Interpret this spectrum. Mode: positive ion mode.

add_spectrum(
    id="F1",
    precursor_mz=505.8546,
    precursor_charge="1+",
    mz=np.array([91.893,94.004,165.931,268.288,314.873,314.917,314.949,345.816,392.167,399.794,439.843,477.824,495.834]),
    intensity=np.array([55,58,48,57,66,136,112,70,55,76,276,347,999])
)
Likely inorganic or metal-containing ion. (p = 0.65). Eluted at 0.7 min.

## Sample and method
MS platform: Q Exactive
Method: Q Exactive
Run type: blank
Data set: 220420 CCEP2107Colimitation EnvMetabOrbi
Keywords: Ocean
